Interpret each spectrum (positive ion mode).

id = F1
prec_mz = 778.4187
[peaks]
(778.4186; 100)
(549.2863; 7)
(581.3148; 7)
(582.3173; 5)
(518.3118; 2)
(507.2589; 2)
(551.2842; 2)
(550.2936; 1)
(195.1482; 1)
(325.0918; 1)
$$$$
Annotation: C40H61N5NaO7S+; most likely C40H61N5O7S as [M+Na]+. No structure assigned. This ion alone may not settle the call. Estimated probability 0.75. It comes off at 314 s.

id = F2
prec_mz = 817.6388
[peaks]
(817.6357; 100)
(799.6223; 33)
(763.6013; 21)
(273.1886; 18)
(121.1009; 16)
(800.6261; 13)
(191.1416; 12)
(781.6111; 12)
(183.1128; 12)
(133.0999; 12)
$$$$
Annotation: Fragments with one fitting formula: 121.1009 C9H13+. It comes off at 324 s.

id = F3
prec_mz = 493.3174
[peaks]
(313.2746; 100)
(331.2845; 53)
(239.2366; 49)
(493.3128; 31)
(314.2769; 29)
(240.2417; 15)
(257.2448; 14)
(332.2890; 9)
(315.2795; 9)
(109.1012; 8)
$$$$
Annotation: Fragments with one fitting formula: 109.1012 C8H13+. It comes off at 361 s.

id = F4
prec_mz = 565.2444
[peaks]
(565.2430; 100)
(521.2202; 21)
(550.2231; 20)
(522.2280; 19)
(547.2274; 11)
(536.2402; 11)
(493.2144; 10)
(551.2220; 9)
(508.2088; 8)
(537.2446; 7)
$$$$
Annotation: Best ion formula, uncertain: C33H33N4O5+. Likely class: Tetrapyrroles and derivatives. Estimated probability 0.60. It comes off at 377 s.
Possible structures for C33H32N4O5 [M+H]+ (probability): C=CC1=C(C)c2nc1cc1[nH]c(cc3nc(cc4[nH]c([o+]2)c(C=C)c4C)C(C)=C3CCC(=O)O)c(CCC(=O)[O-])c1C (8%); C=Cc1c(C)c2cc3nc(c4c5nc(cc6[nH]c(cc1[nH]2)c(C)c6CC)C(C)=C5C(=O)OC(=O)C4)C(CCC(=O)O)C3 (3%); something else (89%)

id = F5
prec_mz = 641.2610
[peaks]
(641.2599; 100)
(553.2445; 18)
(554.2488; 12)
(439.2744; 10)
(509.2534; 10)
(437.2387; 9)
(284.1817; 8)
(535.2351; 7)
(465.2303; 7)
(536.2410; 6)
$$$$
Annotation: Losses from the precursor: C6H8O6 to 465.2303. It comes off at 410 s.

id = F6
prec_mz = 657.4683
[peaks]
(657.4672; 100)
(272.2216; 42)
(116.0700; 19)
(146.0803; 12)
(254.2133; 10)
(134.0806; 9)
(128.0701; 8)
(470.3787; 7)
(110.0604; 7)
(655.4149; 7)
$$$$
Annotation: Fragments with one fitting formula: 146.0803 C6H12NO3+, 134.0806 C5H12NO3+, 116.0700 C5H10NO2+, 110.0604 C6H8NO+. It comes off at 459 s.

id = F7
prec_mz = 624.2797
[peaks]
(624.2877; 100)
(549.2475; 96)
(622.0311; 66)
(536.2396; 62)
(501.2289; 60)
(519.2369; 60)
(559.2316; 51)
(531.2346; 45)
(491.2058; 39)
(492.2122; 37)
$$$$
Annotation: Losses from the precursor: C2H5NO2 to 549.2475. It comes off at 513 s.

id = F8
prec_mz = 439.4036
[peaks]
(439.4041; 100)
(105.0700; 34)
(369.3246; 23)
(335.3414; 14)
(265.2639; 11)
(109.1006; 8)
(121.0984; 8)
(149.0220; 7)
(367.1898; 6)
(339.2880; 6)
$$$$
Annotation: Fragments with one fitting formula: 109.1006 C8H13+, 105.0700 C8H9+. Ranked ion formulas (unconfirmed): C30H51N2+ (score 0.28, explains 54%). It comes off at 514 s.

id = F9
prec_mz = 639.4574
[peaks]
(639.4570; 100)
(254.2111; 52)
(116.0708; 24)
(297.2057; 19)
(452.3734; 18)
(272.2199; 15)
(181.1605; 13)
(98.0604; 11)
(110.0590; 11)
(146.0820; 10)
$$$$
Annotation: Fragments with one fitting formula: 146.0820 C6H12NO3+, 116.0708 C5H10NO2+, 98.0604 C5H8NO+. It comes off at 527 s.

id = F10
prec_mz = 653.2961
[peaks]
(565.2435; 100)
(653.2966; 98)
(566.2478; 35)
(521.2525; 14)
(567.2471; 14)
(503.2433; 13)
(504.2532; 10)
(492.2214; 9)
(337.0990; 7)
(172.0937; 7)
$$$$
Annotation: Losses from the precursor: C5H8O4 to 521.2525. Best ion formula, uncertain: C37H41N4O7+. This scan alone may not settle the call. Estimated probability 0.68. It comes off at 541 s.

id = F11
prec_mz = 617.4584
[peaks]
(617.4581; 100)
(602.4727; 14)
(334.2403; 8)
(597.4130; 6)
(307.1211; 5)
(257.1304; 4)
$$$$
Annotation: Best ion formula, uncertain: C32H66NaO9+. This ion alone may not settle the call. It comes off at 541 s.

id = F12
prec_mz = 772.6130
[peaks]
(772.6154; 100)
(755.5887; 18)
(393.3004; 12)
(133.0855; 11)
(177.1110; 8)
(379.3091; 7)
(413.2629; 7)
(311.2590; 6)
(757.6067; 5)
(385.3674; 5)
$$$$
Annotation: Losses from the precursor: NH3 to 755.5887. The ion is C40H86NO12+. This scan alone may not settle the call. Estimated probability 0.92. It comes off at 596 s.

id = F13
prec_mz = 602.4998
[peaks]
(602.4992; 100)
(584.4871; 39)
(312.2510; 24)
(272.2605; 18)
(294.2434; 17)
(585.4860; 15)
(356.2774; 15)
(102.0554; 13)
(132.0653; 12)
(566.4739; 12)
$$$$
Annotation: Losses from the precursor: H2O to 584.4871. C34H68NO7+; most likely C34H67NO7 as [M+H]+. No structure assigned. Estimated probability 0.81. It comes off at 604 s.

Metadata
Source: Cyanobacteria
Instrument: maXis
Project: Cyanobacteria Plate 32 33 34
Keywords: cyanobacterial extracts
Repository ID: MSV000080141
